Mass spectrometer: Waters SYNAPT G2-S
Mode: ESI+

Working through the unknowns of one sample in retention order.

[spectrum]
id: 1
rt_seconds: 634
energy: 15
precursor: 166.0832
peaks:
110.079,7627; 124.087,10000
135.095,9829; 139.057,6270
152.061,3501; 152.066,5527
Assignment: Ion formula probably C7H13NNaO2+. Another ion of the same compound would help confirm this. Much of the strong signal is not assigned to this ion. The spectrum may be mixed.

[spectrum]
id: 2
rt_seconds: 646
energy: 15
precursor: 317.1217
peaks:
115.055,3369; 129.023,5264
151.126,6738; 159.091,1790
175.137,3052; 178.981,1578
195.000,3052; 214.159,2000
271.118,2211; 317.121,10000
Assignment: Neutral losses: CH2O2 to 271.118. By mass alone: 115.055 C9H7+.

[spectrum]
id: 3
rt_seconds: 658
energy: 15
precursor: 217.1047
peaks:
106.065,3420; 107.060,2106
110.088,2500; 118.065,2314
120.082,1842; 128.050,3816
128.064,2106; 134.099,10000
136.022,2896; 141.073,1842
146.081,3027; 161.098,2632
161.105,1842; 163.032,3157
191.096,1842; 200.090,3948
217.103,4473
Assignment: By mass alone: 146.081 C6H12NO3+, 118.065 C8H8N+, 106.065 C7H8N+.

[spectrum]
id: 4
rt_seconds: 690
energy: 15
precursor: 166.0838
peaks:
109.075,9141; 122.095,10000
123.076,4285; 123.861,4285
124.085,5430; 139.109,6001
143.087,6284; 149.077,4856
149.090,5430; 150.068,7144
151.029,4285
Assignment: Ion formula probably C7H13NNaO2+. Another ion of the same compound would help confirm this. Much of the strong signal is not assigned to this ion. The spectrum may be mixed.

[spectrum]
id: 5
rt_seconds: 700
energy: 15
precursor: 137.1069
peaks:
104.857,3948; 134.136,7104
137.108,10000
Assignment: The ion is C8H13N2+. A better scan would help confirm this. The spectrum may be mixed.

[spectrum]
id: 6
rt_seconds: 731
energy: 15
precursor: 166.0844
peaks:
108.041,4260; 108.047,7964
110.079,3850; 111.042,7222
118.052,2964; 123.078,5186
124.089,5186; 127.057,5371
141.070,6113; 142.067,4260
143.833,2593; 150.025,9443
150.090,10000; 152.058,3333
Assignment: Ion formula probably C7H13NNaO2+. Another ion of the same compound would help confirm this. Much of the strong signal is not assigned to this ion. The spectrum may be mixed.

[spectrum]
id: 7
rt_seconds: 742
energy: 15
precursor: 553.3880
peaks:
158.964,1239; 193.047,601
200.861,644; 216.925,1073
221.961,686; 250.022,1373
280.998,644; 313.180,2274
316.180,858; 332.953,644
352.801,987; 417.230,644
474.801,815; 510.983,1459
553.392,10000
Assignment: Ion formula probably C30H58NaO5S+. A better scan would help confirm this.

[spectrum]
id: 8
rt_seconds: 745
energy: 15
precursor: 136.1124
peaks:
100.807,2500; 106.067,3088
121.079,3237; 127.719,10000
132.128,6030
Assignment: Ion formula probably C9H14N+. Much of the strong signal is not assigned to this ion. The spectrum may be mixed.
